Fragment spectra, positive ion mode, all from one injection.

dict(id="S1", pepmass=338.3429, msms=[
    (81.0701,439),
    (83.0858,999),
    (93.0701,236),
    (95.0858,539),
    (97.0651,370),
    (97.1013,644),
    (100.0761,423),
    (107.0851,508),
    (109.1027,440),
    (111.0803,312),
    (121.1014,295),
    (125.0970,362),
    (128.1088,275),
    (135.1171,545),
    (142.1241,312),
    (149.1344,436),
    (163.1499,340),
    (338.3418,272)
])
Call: C22H44NO+; most likely C22H43NO as [M+H]+. No structure assigned. Likely class: Fatty Acyls. Estimated probability 0.95. Retention time: 6.4 min.
Annotated peaks: 338.3418: C22H44NO+ precursor; 135.1171: C10H15+; 125.0970: C8H13O+; 121.1014: C9H13+; 111.0803: C7H11O+; 107.0851: C8H11+; 100.0761: C5H10NO+; 97.1013: C7H13+; 97.0651: C6H9O+; 95.0858: C7H11+; 93.0701: C7H9+; 83.0858: C6H11+; 81.0701: C6H9+

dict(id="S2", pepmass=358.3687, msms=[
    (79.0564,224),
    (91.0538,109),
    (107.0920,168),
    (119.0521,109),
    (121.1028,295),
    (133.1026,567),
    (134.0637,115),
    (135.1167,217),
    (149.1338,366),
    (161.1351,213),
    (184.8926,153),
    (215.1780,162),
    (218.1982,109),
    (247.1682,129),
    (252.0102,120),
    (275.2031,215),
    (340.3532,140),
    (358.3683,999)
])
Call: Tentative composition C22H48NO2+. A better scan would help confirm this. Retention time: 6.3 min.

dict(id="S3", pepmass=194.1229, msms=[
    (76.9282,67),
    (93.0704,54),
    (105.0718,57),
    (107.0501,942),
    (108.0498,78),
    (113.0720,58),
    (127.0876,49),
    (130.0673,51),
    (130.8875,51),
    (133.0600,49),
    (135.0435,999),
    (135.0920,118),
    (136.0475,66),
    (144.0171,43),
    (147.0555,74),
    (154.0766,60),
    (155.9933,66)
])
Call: Not annotated. Retention time: 6.0 min.

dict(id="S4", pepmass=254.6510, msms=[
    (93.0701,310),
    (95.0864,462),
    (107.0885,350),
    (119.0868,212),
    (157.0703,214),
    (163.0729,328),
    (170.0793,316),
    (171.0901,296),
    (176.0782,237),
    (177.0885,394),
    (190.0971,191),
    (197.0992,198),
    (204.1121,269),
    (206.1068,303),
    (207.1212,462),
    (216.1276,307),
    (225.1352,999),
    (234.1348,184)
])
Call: Unassigned. Retention time: 6.0 min.

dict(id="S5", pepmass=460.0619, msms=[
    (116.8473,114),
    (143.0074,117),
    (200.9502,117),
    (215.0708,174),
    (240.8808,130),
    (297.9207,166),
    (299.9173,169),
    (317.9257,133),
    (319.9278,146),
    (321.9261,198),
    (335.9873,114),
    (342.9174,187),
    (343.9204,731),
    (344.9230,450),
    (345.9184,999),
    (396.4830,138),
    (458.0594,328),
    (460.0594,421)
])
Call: Likely inorganic or metal-containing ion. Estimated probability 0.65. Retention time: 5.5 min.

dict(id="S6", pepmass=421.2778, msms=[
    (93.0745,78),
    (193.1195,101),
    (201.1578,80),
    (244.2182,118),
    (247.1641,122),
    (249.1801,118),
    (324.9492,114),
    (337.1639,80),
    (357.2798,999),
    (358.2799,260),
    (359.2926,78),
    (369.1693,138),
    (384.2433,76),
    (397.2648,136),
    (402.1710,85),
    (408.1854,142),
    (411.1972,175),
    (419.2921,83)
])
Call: No confident match or formula. Retention time: 5.9 min.

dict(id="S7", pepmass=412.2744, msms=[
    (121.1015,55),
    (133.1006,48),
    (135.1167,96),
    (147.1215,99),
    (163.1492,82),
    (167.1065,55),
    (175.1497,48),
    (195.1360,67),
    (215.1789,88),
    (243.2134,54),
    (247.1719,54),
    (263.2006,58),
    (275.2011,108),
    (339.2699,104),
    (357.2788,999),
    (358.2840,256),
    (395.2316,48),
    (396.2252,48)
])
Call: Small ions: 135.1167 C10H15+, 121.1015 C9H13+. Retention time: 5.9 min.

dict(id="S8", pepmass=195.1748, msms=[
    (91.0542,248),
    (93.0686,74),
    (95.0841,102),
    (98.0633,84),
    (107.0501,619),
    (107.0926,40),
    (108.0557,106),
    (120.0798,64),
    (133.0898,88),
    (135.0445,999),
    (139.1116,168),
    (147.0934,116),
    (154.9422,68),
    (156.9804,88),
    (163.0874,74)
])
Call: C13H23O+; most likely C13H22O as [M+H]+. No structure assigned. Retention time: 6.2 min.

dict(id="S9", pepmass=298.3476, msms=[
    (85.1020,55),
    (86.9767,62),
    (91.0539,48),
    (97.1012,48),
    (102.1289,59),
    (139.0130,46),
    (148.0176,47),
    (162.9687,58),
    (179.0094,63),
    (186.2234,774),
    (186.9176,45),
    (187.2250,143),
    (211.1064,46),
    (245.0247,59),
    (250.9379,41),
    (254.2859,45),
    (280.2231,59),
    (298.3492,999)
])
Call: Small ions: 97.1012 C7H13+, 91.0539 C7H7+, 85.1020 C6H13+. Retention time: 5.8 min.

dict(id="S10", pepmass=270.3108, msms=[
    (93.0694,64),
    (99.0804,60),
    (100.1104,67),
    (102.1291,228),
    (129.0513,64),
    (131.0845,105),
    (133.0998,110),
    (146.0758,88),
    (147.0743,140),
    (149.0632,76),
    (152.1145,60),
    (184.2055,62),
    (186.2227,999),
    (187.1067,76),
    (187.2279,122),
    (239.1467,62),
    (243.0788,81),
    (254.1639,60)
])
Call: No confident match or formula. Retention time: 6.2 min.

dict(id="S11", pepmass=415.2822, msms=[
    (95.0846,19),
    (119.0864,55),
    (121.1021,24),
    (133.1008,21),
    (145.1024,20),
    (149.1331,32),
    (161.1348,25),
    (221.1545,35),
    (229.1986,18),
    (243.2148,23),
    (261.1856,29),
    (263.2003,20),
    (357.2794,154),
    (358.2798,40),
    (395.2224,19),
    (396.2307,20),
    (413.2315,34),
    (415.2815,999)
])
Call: [M+Na]+ of C24H40O4; a weak lead is Deoxycholic acid, CC(CCC(=O)O)C1CCC2C3CCC4CC(O)CCC4(C)C3CC(O)C12C or something close to it. Likely class: Steroids and steroid derivatives. Estimated probability 0.56. Retention time: 5.9 min.
Chance of each structure for C24H40O4 [M+Na]+: 10% Deoxycholic acid, CC(CCC(=O)O)C1CCC2C3CCC4CC(O)CCC4(C)C3CC(O)C12C; 4% 1beta,3alpha-Dihydroxy-5beta-cholan-24-oic Acid, CC(CCC(=O)O)C1CCC2C3CCC4CC(O)CC(O)C4(C)C3CCC12C; 4% Hyodeoxycholic acid, CC(CCC(=O)O)C1CCC2C3CC(O)C4CC(O)CCC4(C)C3CCC12C; 4% ChenoDeoxyCholic acid, CC(CCC(=O)O)C1CCC2C3C(O)CC4CC(O)CCC4(C)C3CCC12C; 78% none of these
Annotated peaks: 415.2815: C24H40NaO4+ precursor; 357.2794: C24H37O2+ (H3NaO2 lost); 263.2003: C17H27O2+; 261.1856: C17H25O2+; 221.1545: C14H21O2+; 149.1331: C11H17+; 133.1008: C10H13+; 121.1021: C9H13+; 119.0864: C9H11+; 95.0846: C7H11+

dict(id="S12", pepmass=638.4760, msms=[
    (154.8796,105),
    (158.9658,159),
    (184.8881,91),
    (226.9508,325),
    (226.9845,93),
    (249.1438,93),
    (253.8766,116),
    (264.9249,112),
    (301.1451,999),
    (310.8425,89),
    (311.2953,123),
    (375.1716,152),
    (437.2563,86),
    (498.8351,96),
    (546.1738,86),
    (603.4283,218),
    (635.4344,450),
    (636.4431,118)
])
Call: Tentative composition C33H69NO8P+. A better scan would help confirm this. Much of the strong signal is not assigned to this ion. Retention time: 6.5 min.

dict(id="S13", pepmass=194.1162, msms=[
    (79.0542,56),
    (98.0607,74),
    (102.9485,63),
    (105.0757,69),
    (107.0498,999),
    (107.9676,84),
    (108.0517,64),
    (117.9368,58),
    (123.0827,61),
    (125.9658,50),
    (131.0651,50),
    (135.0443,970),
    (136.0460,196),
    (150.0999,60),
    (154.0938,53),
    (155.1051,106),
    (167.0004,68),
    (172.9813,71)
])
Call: Ion formula C11H16NO2+; adduct and structure open. A better scan would help confirm this. Estimated probability 0.97. Retention time: 5.7 min.
Annotated peaks: 135.0443: C8H7O2+ (C3H9N lost); 107.0498: C7H7O+ (C4H9NO lost); 98.0607: C5H8NO+ (C6H8O lost); 79.0542: C6H7+

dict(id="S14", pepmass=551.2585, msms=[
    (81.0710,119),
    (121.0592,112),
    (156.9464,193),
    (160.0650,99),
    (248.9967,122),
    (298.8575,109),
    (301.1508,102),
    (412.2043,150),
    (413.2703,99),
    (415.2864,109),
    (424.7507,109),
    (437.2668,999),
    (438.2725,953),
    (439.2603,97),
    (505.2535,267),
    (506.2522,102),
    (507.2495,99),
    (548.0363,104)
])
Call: Tentative composition C30H40NaO8+. A better scan would help confirm this. Retention time: 6.0 min.

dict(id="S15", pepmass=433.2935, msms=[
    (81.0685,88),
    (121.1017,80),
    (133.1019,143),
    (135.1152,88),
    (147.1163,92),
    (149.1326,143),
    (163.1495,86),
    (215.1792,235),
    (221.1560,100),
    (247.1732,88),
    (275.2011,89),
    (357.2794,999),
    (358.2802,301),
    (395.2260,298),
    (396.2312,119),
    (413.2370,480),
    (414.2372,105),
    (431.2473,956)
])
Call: Ion formula C24H42NaO5+; adduct and structure open. This ion alone may not settle the call. Much of the strong signal is not assigned to this ion. Retention time: 6.0 min.

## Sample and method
Organism or sample type: Prevotella sp. oral taxon 317
MS platform: maXis
Preparation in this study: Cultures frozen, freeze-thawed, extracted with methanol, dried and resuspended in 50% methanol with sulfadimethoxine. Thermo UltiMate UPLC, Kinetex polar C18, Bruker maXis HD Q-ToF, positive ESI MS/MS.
Time: 72 h anaerobic incubation
Material: bacterial culture
Extract: methanol
Medium: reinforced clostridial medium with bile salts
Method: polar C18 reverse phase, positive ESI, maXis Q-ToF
Strain: Prevotella sp. F0108
Data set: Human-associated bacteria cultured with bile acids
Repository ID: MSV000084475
